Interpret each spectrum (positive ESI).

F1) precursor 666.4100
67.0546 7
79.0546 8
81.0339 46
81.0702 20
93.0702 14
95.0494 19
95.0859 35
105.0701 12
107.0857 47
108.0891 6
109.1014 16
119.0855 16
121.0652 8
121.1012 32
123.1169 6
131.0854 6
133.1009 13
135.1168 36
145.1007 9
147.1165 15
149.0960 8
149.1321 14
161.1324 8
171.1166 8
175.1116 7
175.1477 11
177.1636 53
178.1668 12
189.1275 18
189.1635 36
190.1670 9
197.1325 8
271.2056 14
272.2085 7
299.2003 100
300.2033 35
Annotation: Best ion formula, uncertain: C40H57O8+. What was isolated is the M+1 isotope of that ion. Retention 446 s.

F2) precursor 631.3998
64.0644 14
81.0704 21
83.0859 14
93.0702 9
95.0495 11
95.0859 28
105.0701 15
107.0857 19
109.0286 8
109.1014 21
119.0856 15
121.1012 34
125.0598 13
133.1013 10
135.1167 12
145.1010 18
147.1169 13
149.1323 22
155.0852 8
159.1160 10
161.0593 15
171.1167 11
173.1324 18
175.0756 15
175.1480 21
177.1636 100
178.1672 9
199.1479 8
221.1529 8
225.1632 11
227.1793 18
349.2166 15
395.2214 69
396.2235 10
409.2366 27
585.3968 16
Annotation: Fragments with one fitting formula: 173.1324 C13H17+, 171.1167 C13H15+, 155.0852 C12H11+, 149.1323 C11H17+, 125.0598 C7H9O2+, 119.0856 C9H11+, 109.1014 C8H13+, 109.0286 C6H5O2+, 107.0857 C8H11+, 105.0701 C8H9+, 95.0859 C7H11+, 95.0495 C6H7O+, 93.0702 C7H9+, 83.0859 C6H11+, 81.0704 C6H9+. No confident formula. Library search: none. Retention 463 s.

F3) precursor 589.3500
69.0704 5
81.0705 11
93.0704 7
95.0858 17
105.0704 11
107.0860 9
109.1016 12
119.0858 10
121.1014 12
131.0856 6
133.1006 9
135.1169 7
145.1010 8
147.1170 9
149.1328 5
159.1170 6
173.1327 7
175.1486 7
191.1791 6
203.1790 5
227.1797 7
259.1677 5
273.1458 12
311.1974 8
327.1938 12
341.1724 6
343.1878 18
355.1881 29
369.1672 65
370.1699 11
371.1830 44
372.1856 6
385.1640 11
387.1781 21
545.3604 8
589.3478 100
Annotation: Fragments with one fitting formula: 173.1327 C13H17+, 149.1328 C11H17+, 119.0858 C9H11+, 109.1016 C8H13+, 107.0860 C8H11+, 105.0704 C8H9+, 95.0858 C7H11+, 93.0704 C7H9+, 69.0704 C5H9+. No confident formula. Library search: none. Retention 464 s.

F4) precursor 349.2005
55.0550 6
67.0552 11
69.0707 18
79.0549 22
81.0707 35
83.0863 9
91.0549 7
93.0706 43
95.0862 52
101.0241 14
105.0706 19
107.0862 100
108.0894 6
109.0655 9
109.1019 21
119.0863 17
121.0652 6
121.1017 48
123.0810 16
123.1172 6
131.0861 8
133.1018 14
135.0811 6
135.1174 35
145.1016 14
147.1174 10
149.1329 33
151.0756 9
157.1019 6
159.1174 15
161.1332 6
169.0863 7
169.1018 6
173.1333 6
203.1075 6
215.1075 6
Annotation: Fragments with one fitting formula: 169.1018 C13H13+, 169.0863 C9H13O3+, 151.0756 C9H11O2+, 149.1329 C11H17+, 135.0811 C9H11O+, 123.1172 C9H15+, 123.0810 C8H11O+, 121.0652 C8H9O+. No confident formula. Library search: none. Retention 456 s.

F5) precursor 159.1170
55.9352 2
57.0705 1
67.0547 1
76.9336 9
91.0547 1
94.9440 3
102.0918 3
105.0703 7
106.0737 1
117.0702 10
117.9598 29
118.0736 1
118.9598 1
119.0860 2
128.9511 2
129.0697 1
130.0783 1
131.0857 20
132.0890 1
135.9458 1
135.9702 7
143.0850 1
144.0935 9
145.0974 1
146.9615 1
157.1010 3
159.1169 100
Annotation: Fragments with one fitting formula: 157.1010 C12H13+, 119.0860 C9H11+, 117.0702 C9H9+, 105.0703 C8H9+. No confident formula. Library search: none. Retention 458 s.

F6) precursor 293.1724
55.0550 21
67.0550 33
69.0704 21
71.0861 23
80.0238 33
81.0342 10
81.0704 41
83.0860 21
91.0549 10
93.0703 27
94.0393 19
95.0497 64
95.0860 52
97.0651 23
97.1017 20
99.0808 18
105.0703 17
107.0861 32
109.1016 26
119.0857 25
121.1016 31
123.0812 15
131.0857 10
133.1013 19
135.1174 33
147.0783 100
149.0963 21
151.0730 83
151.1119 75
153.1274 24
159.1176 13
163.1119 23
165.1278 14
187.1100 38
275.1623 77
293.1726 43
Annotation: Fragments with one fitting formula: 165.1278 C11H17O+, 153.1274 C10H17O+, 151.1119 C10H15O+, 109.1016 C8H13+, 107.0861 C8H11+, 99.0808 C6H11O+, 97.1017 C7H13+, 97.0651 C6H9O+, 95.0860 C7H11+, 95.0497 C6H7O+, 93.0703 C7H9+, 83.0860 C6H11+, 81.0704 C6H9+, 71.0861 C5H11+, 69.0704 C5H9+. No confident formula. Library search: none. Retention 465 s.

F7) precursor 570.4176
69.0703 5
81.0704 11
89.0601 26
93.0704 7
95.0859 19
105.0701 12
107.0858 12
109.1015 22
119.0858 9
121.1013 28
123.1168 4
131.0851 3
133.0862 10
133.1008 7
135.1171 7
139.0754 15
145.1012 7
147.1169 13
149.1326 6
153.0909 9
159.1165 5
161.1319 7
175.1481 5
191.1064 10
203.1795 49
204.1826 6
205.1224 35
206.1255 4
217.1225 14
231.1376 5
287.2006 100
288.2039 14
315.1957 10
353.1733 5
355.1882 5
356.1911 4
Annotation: Fragments with one fitting formula: 149.1326 C11H17+, 119.0858 C9H11+, 109.1015 C8H13+, 107.0858 C8H11+, 105.0701 C8H9+, 95.0859 C7H11+, 93.0704 C7H9+, 89.0601 C4H9O2+, 81.0704 C6H9+, 69.0703 C5H9+. Often a marker: 89.0601 (polyethylene glycol unit); isomers are possible. No confident formula. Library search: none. Retention 463 s.

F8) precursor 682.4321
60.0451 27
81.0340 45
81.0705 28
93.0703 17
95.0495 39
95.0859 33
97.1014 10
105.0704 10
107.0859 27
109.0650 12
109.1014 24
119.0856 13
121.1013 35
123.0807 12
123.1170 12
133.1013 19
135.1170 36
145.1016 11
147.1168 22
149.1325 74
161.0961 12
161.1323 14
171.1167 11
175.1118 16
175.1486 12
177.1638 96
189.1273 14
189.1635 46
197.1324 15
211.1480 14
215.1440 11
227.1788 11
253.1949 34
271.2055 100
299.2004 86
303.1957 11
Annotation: Fragments with one fitting formula: 171.1167 C13H15+, 161.1323 C12H17+, 149.1325 C11H17+, 123.1170 C9H15+, 123.0807 C8H11O+, 119.0856 C9H11+, 109.1014 C8H13+, 109.0650 C7H9O+, 107.0859 C8H11+, 105.0704 C8H9+, 97.1014 C7H13+, 95.0859 C7H11+, 95.0495 C6H7O+, 93.0703 C7H9+, 81.0705 C6H9+, 81.0340 C5H5O+. No confident formula. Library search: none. Retention 467 s.

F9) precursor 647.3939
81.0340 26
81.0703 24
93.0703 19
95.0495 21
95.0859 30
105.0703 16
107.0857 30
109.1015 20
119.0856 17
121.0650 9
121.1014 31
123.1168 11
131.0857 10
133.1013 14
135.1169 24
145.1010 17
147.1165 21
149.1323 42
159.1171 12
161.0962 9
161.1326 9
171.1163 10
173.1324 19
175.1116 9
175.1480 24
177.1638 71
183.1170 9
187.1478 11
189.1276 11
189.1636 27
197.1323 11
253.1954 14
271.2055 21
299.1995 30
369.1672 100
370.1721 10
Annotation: Fragments with one fitting formula: 173.1324 C13H17+, 161.1326 C12H17+, 149.1323 C11H17+, 123.1168 C9H15+, 121.0650 C8H9O+, 119.0856 C9H11+, 109.1015 C8H13+, 107.0857 C8H11+, 105.0703 C8H9+, 95.0859 C7H11+, 95.0495 C6H7O+, 93.0703 C7H9+, 81.0703 C6H9+, 81.0340 C5H5O+. No confident formula. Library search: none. Retention 454 s.

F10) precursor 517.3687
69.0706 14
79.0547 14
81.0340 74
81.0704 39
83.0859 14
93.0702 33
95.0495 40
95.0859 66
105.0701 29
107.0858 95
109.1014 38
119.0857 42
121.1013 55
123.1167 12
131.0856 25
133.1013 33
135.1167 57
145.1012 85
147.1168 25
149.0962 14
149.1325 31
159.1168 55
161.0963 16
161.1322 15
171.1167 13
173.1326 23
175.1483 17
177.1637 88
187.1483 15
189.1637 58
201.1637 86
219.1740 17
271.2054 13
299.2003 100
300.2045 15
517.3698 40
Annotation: Fragments with one fitting formula: 173.1326 C13H17+, 171.1167 C13H15+, 161.1322 C12H17+, 149.1325 C11H17+, 149.0962 C10H13O+, 123.1167 C9H15+, 119.0857 C9H11+, 109.1014 C8H13+, 107.0858 C8H11+, 105.0701 C8H9+, 95.0859 C7H11+, 95.0495 C6H7O+, 93.0702 C7H9+, 83.0859 C6H11+, 81.0704 C6H9+, 81.0340 C5H5O+, 79.0547 C6H7+. No confident formula. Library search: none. Retention 448 s.

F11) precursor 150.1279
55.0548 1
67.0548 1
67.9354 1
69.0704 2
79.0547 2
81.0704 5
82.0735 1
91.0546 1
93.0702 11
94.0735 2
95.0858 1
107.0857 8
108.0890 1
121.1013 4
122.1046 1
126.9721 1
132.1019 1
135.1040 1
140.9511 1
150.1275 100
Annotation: Fragments with one fitting formula: 107.0857 C8H11+, 95.0858 C7H11+, 93.0702 C7H9+, 91.0546 C7H7+, 81.0704 C6H9+, 79.0547 C6H7+, 69.0704 C5H9+. No confident formula. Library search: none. Retention 454 s.

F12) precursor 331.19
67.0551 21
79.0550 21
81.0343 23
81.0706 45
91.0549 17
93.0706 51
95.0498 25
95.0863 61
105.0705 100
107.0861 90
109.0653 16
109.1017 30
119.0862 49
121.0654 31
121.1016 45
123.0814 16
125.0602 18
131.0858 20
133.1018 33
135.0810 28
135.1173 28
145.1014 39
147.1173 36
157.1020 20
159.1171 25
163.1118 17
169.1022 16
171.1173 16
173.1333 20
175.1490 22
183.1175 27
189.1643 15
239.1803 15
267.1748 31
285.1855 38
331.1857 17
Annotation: Fragments with one fitting formula: 171.1173 C13H15+, 163.1118 C11H15O+, 135.0810 C9H11O+, 125.0602 C7H9O2+, 121.0654 C8H9O+, 109.1017 C8H13+, 109.0653 C7H9O+, 107.0861 C8H11+. No confident formula. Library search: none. Retention 456 s.

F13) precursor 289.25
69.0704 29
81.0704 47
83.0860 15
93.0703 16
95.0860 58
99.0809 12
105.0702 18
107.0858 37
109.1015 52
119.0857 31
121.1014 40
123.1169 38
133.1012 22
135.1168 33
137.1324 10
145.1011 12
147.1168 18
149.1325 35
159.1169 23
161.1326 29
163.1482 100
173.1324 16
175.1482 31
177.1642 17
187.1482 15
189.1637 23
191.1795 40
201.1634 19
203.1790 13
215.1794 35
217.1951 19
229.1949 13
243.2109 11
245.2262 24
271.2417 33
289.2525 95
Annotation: Fragments with one fitting formula: 137.1324 C10H17+, 123.1169 C9H15+, 109.1015 C8H13+, 99.0809 C6H11O+, 95.0860 C7H11+, 83.0860 C6H11+, 81.0704 C6H9+, 69.0704 C5H9+. No confident formula. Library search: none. Retention 450 s.

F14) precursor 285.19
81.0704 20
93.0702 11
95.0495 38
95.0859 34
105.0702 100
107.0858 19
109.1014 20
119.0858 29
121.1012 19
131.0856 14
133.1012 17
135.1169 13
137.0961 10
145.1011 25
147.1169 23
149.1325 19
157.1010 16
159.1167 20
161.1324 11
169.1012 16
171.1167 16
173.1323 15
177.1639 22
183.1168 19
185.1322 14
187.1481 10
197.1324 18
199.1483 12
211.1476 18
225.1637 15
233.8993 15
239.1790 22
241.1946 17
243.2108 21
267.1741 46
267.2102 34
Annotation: Fragments with one fitting formula: 149.1325 C11H17+, 137.0961 C9H13O+, 109.1014 C8H13+, 107.0858 C8H11+, 95.0859 C7H11+, 95.0495 C6H7O+, 93.0702 C7H9+, 81.0704 C6H9+. No confident formula. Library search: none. Retention 454 s.

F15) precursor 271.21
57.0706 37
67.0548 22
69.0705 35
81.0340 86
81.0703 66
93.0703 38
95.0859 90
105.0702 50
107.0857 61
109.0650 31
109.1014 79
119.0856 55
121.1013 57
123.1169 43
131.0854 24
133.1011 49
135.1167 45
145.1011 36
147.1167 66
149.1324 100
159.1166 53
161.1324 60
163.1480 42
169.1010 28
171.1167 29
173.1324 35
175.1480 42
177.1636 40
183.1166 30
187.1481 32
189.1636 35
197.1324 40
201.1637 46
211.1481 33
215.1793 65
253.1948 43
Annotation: Fragments with one fitting formula: 123.1169 C9H15+, 109.1014 C8H13+, 95.0859 C7H11+, 81.0703 C6H9+, 67.0548 C5H7+. No confident formula. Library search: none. Retention 445 s.

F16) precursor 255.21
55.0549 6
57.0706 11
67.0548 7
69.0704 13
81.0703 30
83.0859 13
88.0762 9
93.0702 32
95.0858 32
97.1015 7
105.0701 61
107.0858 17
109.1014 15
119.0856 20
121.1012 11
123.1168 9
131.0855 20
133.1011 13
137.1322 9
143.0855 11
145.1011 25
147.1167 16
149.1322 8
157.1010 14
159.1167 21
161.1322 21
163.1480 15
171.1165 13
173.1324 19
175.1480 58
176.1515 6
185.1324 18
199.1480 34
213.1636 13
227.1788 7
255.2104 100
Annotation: Fragments with one fitting formula: 173.1324 C13H17+, 171.1165 C13H15+, 163.1480 C12H19+, 161.1322 C12H17+, 157.1010 C12H13+, 149.1322 C11H17+, 143.0855 C11H11+, 137.1322 C10H17+, 123.1168 C9H15+, 119.0856 C9H11+, 109.1014 C8H13+, 107.0858 C8H11+, 105.0701 C8H9+, 97.1015 C7H13+, 95.0858 C7H11+, 93.0702 C7H9+, 83.0859 C6H11+, 81.0703 C6H9+, 69.0704 C5H9+. No confident formula. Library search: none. Retention 446 s.

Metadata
Sample origin: Euphorbiaceae
Instrument: Q-Exactive Plus
Preparation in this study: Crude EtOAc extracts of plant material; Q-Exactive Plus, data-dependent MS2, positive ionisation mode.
Material: plant crude extract
Extract: ethyl acetate
Method: Q-Exactive Plus, ddMS2, positive mode
Setting: New Caledonia
Project: New Caledonian Euphorbiaceae part1
